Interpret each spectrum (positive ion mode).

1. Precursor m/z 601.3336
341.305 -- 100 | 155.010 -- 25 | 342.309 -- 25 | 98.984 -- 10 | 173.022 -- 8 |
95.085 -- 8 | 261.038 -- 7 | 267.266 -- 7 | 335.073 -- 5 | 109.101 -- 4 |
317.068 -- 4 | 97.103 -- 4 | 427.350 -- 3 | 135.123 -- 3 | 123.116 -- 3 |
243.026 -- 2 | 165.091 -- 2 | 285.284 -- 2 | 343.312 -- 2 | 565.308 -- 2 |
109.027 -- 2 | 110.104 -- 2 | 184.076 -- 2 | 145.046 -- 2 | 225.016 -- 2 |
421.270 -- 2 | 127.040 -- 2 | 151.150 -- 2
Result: Probably LPI 18:0, C27H53O12P, as [M+H]+. Estimated probability 0.76. It comes off at 245 s.
Annotated peaks: 341.305 C21H41O3+ | 335.073 C9H20O11P+ | 261.038 C6H14O9P+ | 173.022 C3H10O6P+ | 155.010 C3H8O5P+ | 109.101 C8H13+ | 98.984 H4O4P+

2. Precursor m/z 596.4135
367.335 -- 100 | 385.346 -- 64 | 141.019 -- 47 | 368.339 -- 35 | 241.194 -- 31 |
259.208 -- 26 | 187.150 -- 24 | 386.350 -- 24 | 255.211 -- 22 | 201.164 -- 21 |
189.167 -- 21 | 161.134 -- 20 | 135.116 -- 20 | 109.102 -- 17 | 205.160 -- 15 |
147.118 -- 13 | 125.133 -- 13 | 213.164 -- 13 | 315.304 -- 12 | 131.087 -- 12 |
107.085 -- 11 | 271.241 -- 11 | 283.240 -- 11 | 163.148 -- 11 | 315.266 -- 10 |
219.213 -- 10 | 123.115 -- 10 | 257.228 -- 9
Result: Ion formula probably C33H58NO8+. A better scan would help confirm this. Estimated probability 0.77. It comes off at 235 s.
Annotated peaks: 385.346 C27H45O+ | 367.335 C27H43+ | 315.304 C23H39+ | 271.241 C20H31+ | 257.228 C19H29+ | 255.211 C19H27+ | 213.164 C16H21+ | 205.160 C14H21O+ | 201.164 C15H21+ | 163.148 C12H19+ | 161.134 C12H17+ | 147.118 C11H15+ | 125.133 C9H17+ | 109.102 C8H13+ | 107.085 C8H11+

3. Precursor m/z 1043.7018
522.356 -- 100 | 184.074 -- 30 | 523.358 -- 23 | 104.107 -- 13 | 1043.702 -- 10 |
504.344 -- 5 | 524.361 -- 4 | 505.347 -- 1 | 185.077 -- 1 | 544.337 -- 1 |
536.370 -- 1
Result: Ion formula C52H105N2O14P2+; adduct and structure open. Some main peaks are unassigned, so the spectrum may be mixed. It comes off at 228 s.

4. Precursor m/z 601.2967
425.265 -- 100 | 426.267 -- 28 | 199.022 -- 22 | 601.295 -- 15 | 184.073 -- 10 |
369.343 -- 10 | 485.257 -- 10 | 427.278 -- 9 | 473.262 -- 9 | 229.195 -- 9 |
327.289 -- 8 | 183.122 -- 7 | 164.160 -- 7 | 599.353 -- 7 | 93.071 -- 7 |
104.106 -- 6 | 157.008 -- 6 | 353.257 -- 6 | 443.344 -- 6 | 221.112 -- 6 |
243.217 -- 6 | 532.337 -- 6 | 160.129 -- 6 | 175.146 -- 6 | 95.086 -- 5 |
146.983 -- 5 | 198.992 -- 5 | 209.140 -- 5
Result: Ion formula probably C31H46NaO10+. This ion alone may not settle the call. Estimated probability 0.86. It comes off at 231 s.
Annotated peaks: 601.295 precursor | 425.265 C25H38NaO4+ | 327.289 C20H39O3+ | 229.195 C17H25+ | 199.022 C6H8NaO6+ | 184.073 C9H12O4+• | 95.086 C7H11+

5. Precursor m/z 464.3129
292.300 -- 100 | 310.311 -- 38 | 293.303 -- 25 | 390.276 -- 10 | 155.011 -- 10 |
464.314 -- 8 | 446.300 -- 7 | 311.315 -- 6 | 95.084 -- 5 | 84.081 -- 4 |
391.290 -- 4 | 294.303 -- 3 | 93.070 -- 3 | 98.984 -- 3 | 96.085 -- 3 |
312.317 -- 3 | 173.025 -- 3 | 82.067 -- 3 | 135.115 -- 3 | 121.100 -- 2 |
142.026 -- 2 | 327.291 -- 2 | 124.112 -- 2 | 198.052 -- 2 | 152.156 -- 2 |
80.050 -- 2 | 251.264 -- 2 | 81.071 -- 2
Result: Probably LPE O-18:2, C23H46NO6P, as [M+H]+. Estimated probability 0.89. It comes off at 234 s.
Annotated peaks: 464.314 precursor | 390.276 C20H41NO4P+ (C3H6O2 lost) | 310.311 C20H40NO+ | 292.300 C20H38N+ | 155.011 C3H8O5P+

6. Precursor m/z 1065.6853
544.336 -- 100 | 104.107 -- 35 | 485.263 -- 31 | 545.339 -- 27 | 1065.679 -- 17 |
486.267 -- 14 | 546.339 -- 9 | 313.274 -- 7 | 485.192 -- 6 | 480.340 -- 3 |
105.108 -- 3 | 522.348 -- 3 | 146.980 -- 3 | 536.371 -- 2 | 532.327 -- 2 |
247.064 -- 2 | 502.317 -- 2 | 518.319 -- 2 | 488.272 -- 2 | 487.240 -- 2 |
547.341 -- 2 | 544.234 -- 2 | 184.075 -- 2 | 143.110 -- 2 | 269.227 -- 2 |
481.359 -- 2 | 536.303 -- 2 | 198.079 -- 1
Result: Ion formula C52H104N2NaO14P2+; adduct and structure open. Some main peaks are unassigned, so the spectrum may be mixed. It comes off at 230 s.

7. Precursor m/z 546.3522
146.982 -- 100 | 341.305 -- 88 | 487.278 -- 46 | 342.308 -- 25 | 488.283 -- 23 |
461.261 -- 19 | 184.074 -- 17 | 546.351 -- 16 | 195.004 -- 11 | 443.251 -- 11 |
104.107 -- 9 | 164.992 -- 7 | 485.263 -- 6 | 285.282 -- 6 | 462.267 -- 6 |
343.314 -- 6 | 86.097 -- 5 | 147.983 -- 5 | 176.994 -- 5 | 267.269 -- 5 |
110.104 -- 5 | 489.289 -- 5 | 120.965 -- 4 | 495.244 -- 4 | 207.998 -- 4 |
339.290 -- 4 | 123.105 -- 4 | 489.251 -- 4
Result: Probably LPC 18:0, C26H54NO7P, as [M+Na]+. Estimated probability 0.76. It comes off at 252 s.
Annotated peaks: 546.351 precursor | 487.278 C23H45NaO7P+ (C3H9N lost) | 341.305 C21H41O3+ | 267.269 C18H35O+ | 164.992 C2H7NaO5P+ | 146.982 C2H5NaO4P+ | 104.107 C5H14NO+ | 86.097 C5H12N+

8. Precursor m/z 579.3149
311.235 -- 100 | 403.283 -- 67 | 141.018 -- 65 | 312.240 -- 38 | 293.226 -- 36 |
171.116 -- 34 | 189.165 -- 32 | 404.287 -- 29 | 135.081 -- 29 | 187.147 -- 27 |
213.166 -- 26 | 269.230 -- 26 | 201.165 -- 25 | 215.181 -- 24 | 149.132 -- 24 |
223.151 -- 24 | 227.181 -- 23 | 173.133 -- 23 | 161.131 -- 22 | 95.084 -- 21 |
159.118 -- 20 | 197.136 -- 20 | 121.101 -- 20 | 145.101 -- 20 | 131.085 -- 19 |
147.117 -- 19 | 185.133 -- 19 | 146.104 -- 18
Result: Ion formula probably C31H47O10+. Estimated probability 0.88. It comes off at 230 s.
Annotated peaks: 403.283 C25H39O4+ | 293.226 C22H29+ | 227.181 C17H23+ | 215.181 C16H23+ | 201.165 C15H21+ | 189.165 C14H21+ | 187.147 C14H19+ | 185.133 C14H17+ | 173.133 C13H17+ | 171.116 C13H15+ | 149.132 C11H17+ | 147.117 C11H15+ | 145.101 C11H13+ | 141.018 C6H5O4+ | 135.081 C9H11O+ | 131.085 C10H11+ | 121.101 C9H13+

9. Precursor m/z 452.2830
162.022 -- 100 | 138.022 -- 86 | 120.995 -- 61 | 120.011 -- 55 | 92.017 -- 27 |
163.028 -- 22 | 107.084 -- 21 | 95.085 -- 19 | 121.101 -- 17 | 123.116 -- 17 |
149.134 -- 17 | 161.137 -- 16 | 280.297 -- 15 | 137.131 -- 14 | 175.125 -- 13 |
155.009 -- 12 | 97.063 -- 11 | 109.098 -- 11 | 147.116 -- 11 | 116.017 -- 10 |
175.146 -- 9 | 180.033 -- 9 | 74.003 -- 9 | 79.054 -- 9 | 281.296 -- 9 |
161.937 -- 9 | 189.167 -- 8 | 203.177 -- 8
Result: [M+H]+ of C25H41NO4S; best candidate, uncertain: CC(=O)NC(CS(=O)CC=C(C)CCC=C(C)CCC=C(C)CCC=C(C)C)C(=O)O. Estimated probability 0.54. It comes off at 247 s.
Annotated peaks: 189.167 C11H25S+ | 180.033 C5H10NO4S+ | 162.022 C5H8NO3S+ | 161.137 C9H21S+ | 147.116 C11H15+ | 138.022 C3H8NO3S+ | 121.101 C9H13+ | 120.995 C3H5O3S+ | 120.011 C3H6NO2S+ | 116.017 C4H6NOS+ | 95.085 C7H11+ | 92.017 C2H6NOS+ | 79.054 C6H7+
Candidates for C25H41NO4S [M+H]+, with the chance of each: 0.54 CC(=O)NC(CS(=O)CC=C(C)CCC=C(C)CCC=C(C)CCC=C(C)C)C(=O)O | 0.46 not listed

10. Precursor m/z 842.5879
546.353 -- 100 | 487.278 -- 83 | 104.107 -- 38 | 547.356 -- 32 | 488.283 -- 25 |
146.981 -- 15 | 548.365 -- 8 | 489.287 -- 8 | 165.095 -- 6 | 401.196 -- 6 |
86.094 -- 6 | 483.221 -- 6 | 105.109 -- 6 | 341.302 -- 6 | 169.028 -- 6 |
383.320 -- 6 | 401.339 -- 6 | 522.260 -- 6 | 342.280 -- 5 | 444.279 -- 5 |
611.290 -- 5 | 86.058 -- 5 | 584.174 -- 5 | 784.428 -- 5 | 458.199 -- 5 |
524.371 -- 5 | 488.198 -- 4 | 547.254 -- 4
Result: Ion formula probably C46H85NO10P+. A better scan would help confirm this. It comes off at 264 s.

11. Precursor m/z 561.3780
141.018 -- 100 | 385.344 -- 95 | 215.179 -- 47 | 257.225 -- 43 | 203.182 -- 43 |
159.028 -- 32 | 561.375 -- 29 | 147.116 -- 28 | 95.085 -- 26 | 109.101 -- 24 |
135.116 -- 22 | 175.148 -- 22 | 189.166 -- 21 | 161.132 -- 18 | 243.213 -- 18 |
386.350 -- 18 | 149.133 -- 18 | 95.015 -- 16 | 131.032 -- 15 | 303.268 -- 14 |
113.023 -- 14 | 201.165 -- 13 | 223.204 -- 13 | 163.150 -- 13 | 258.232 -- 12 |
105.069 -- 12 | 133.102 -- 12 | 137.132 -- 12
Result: Ion formula probably C33H53O7+. Estimated probability 0.53. It comes off at 223 s.
Annotated peaks: 561.375 precursor | 303.268 C21H35O+ | 257.225 C19H29+ | 215.179 C16H23+ | 201.165 C15H21+ | 175.148 C13H19+ | 161.132 C12H17+ | 159.028 C6H7O5+ | 149.133 C11H17+ | 147.116 C11H15+ | 141.018 C6H5O4+ | 137.132 C10H17+ | 133.102 C10H13+ | 113.023 C5H5O3+ | 109.101 C8H13+ | 105.069 C8H9+ | 95.085 C7H11+

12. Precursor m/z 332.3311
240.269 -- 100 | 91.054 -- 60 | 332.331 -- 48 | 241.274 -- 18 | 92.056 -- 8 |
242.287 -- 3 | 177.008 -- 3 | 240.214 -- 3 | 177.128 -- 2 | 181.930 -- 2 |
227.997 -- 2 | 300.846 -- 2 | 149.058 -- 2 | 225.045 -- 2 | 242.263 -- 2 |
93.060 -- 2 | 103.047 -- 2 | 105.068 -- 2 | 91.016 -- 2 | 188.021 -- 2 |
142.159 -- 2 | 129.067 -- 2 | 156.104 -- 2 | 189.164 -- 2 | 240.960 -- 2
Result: Ion formula C23H42N+; adduct and structure open. Class: Benzene and substituted derivatives. A better scan would help confirm this. Estimated probability 0.97. It comes off at 247 s.
Annotated peaks: 332.331 precursor | 240.269 C16H34N+ (C7H8 lost) | 91.054 C7H7+

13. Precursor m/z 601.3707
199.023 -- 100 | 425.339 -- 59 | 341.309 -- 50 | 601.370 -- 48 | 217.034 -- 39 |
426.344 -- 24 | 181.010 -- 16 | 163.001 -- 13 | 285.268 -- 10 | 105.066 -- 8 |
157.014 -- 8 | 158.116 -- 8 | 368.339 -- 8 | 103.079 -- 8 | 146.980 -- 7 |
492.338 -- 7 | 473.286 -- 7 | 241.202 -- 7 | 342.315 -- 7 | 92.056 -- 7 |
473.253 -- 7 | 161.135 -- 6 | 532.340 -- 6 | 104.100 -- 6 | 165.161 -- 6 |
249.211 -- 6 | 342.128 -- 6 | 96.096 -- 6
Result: Ion formula probably C33H54NaO8+. A better scan would help confirm this. Estimated probability 0.89. It comes off at 237 s.
Annotated peaks: 601.370 precursor | 473.286 C26H42NaO6+ | 473.253 C25H38NaO7+ | 425.339 C27H46NaO2+ | 217.034 C8H9O7+ | 199.023 C8H7O6+ | 163.001 C6H4NaO4+ | 157.014 C6H5O5+

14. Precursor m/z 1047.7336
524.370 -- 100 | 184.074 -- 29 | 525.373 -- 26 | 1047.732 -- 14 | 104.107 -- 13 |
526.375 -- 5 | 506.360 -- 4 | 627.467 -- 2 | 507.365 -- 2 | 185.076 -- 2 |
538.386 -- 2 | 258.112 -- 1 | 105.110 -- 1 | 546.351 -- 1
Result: Ion formula C52H109N2O14P2+; adduct and structure open. Some main peaks are unassigned, so the spectrum may be mixed. It comes off at 259 s.

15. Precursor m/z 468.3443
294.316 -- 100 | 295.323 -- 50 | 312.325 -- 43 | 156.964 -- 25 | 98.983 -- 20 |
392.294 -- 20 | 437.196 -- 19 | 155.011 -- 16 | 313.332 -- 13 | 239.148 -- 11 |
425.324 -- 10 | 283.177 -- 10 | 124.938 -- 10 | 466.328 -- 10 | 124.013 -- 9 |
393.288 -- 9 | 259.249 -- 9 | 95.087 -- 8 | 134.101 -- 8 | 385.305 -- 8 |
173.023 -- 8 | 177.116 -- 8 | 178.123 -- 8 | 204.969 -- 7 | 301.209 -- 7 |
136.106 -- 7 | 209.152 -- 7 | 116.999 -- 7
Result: Ion formula probably C23H51NO6P+. Estimated probability 0.85. It comes off at 265 s.
Annotated peaks: 392.294 C20H43NO4P+ (C3H8O2 lost) | 312.325 C20H42NO+ | 294.316 C20H40N+ | 178.123 C11H16NO+ | 155.011 C3H8O5P+ | 95.087 C7H11+

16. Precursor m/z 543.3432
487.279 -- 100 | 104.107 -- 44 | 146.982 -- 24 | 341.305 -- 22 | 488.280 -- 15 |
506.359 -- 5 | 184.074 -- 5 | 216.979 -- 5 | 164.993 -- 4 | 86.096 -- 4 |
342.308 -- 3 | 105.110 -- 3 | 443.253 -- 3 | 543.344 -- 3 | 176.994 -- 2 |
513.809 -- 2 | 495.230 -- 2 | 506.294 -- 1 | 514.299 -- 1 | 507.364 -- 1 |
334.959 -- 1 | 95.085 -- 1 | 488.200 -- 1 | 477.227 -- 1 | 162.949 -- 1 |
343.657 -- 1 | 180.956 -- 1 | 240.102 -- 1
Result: Tentatively the lipid LPS 18:0 (C24H48NO9P, [M+NH4]+). This ion alone may not settle the call. Estimated probability 0.62. It comes off at 262 s.
Annotated peaks: 543.344 precursor | 487.279 C20H44N2O9P+ (C4H8 lost) | 341.305 C21H41O3+ | 184.074 C5H15NO4P+ | 104.107 C5H14NO+

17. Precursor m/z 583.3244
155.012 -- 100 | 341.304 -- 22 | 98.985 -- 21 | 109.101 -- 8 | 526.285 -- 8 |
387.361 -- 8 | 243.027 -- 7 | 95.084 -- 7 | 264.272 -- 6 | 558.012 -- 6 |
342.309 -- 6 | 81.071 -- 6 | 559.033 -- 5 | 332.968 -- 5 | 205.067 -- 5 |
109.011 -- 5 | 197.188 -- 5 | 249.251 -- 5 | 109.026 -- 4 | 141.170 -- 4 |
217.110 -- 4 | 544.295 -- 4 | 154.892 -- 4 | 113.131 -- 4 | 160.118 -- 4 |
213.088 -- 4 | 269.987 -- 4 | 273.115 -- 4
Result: Ion formula probably C32H48NaO8+. Estimated probability 0.54. It comes off at 246 s.
Annotated peaks: 341.304 C21H41O3+ | 243.027 C11H8NaO5+ | 213.088 C12H14NaO2+ | 109.101 C8H13+ | 109.026 C4H6NaO2+ | 81.071 C6H9+

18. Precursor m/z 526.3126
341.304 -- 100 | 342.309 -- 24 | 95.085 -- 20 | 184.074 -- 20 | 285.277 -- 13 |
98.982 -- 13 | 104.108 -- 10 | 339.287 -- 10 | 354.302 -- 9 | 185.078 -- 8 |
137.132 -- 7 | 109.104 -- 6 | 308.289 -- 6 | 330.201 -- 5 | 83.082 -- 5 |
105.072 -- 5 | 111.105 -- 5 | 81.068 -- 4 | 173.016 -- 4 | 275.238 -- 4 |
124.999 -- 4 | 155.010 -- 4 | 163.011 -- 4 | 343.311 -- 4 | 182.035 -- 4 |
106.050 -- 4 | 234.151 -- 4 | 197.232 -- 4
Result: Tentatively the lipid LPS 18:0 (C24H48NO9P, [M+H]+). Estimated probability 0.56. It comes off at 242 s.
Annotated peaks: 354.302 C21H40NO3+ | 341.304 C21H41O3+ | 285.277 C18H37O2+ | 275.238 C19H31O+ | 184.074 C5H15NO4P+ | 155.010 C3H8O5P+ | 137.132 C10H17+ | 104.108 C5H14NO+ | 95.085 C7H11+

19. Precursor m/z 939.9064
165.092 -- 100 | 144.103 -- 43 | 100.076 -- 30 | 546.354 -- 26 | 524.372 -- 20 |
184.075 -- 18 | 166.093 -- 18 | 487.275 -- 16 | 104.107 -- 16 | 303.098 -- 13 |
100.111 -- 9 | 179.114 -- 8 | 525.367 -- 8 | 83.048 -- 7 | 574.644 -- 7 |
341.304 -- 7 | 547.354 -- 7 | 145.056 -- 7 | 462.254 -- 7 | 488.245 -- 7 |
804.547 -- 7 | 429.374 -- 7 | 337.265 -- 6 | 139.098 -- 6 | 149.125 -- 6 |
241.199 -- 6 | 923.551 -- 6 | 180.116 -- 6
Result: Fragments with one fitting formula: 165.092 C10H13O2+, 144.103 C7H14NO2+, 104.107 C5H14NO+, 100.076 C5H10NO+. Commonly read as 104.107 (choline), though other structures fit. Formula: undetermined. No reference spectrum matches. It comes off at 258 s.

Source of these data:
Organism or sample type: Mus musculus
MS platform: impact
Genotype: ApoE knockout
Material: feces
Project: ApoE-Knockout Mice Hypoxia Antibiotics
Accession: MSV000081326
